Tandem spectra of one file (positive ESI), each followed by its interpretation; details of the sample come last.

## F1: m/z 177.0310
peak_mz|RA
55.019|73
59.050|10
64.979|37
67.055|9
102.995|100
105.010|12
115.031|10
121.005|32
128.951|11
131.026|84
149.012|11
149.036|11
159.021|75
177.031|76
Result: Best ion formula, uncertain: C6H10O4P+. May be an in-source fragment. Elutes at 38 s.
Assigned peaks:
55.019: C3H3O+
59.050: C3H7O+
67.055: C5H7+
121.005: C3H6O3P+ (loss of C3H4O)
149.036: C5H10O3P+ (loss of CO)
159.021: C6H8O3P+ (loss of H2O)
177.031: C6H10O4P+ (precursor)

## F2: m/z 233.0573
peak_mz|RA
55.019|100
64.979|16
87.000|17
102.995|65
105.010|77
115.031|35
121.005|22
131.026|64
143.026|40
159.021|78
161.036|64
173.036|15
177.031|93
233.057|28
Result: Tentatively TCEP, O=C(O)CCP(CCC(=O)O)CCC(=O)O (C9H15O6P, [M+H-H2O]+). Elutes at 39 s.
Assigned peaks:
55.019: C3H3O+
121.005: C3H6O3P+
159.021: C6H8O3P+ (loss of C3H6O2)
161.036: C6H10O3P+ (loss of C3H4O2)
173.036: C7H10O3P+ (loss of C2H4O2)
177.031: C6H10O4P+ (loss of C3H4O)
233.057: C9H14O5P+ (precursor)
Structure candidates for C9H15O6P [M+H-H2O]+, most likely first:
52% TCEP, O=C(O)CCP(CCC(=O)O)CCC(=O)O
3% O=CCCP(=O)(CCC(=O)O)CCC(=O)O (in silico)
45% not listed

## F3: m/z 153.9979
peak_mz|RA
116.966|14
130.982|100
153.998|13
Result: Reads as inorganic or metal-containing ion. Elutes at 53 s.

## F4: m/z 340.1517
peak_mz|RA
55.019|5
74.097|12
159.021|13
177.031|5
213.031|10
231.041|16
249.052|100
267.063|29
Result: Fragments with one fitting formula: 74.097 C4H12N+. Tentative formulas, best first: C13H27NO7P+ (score 0.31, explains 42%). Elutes at 38 s.

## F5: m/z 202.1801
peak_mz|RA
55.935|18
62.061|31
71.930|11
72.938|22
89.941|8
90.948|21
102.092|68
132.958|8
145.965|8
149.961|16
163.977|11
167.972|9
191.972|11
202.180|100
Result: Best ion formula, uncertain: C11H24NO2+. Elutes at 39 s.

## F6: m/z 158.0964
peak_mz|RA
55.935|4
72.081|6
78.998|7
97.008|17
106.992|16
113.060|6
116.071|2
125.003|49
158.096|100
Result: Unknown. Elutes at 40 s.

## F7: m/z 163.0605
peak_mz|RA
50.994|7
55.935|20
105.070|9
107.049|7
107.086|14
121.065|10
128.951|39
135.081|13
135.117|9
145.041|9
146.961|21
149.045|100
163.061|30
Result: Reads as siloxane background ion. A better scan would help confirm this. Elutes at 47 s.

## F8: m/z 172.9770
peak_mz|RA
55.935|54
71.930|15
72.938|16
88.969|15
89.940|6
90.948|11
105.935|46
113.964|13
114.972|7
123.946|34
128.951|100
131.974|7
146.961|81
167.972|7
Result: Reads as inorganic or metal-containing ion. Elutes at 50 s.

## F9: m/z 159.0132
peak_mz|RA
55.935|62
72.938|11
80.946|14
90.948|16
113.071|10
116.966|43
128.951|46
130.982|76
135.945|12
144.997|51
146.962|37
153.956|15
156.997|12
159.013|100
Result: Reads as inorganic or metal-containing ion. Elutes at 43 s.

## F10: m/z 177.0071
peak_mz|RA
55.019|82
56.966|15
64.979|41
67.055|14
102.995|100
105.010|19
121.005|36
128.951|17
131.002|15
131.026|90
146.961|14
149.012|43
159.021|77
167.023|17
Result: Reads as calcium adduct ion (CaC4H9O5+). Elutes at 37 s.

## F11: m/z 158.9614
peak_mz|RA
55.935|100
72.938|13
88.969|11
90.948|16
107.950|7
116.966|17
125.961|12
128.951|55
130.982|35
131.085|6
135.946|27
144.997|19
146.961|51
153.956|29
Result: Reads as inorganic or metal-containing ion. Elutes at 51 s.

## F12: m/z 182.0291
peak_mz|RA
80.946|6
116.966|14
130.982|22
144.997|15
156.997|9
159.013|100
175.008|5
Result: Reads as inorganic or metal-containing ion. A better scan would help confirm this. Elutes at 46 s.

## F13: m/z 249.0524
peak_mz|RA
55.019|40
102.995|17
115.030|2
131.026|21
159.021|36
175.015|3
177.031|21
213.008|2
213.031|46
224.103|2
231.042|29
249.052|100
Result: Best ion formula, uncertain: C9H14O6P+. Elutes at 42 s.
Assigned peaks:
55.019: C3H3O+
159.021: C6H8O3P+ (loss of C3H6O3)
175.015: C6H8O4P+ (loss of C3H6O2)
177.031: C6H10O4P+ (loss of C3H4O2)
213.031: C9H10O4P+ (loss of 2 H2O)
231.042: C9H12O5P+ (loss of H2O)
249.052: C9H14O6P+ (precursor)
Structure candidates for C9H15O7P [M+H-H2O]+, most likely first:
30% 3-[bis(2-carboxyethyl)phosphoryl]propanoic acid, O=C(O)CCP(=O)(CCC(=O)O)CCC(=O)O
70% not listed

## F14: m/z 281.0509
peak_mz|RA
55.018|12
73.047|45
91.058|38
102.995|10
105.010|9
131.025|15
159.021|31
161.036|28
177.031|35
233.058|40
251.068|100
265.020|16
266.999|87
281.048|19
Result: Reads as siloxane background ion. A better scan would help confirm this. Elutes at 49 s.

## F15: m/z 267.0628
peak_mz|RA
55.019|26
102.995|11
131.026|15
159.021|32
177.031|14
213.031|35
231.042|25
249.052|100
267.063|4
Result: Tentatively 3-[bis(2-carboxyethyl)phosphoryl]propanoic acid, O=C(O)CCP(=O)(CCC(=O)O)CCC(=O)O (C9H15O7P, [M+H]+). Class: Carboxylic acids and derivatives. Elutes at 38 s.
Assigned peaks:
55.019: C3H3O+
159.021: C6H8O3P+
177.031: C6H10O4P+ (loss of C3H6O3)
213.031: C9H10O4P+ (loss of 3 H2O)
231.042: C9H12O5P+ (loss of 2 H2O)
249.052: C9H14O6P+ (loss of H2O)
267.063: C9H16O7P+ (precursor)
Structure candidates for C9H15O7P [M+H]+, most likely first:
55% 3-[bis(2-carboxyethyl)phosphoryl]propanoic acid, O=C(O)CCP(=O)(CCC(=O)O)CCC(=O)O
45% not listed

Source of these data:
Instrument: Q Exactive HF
Run type: blank
Study: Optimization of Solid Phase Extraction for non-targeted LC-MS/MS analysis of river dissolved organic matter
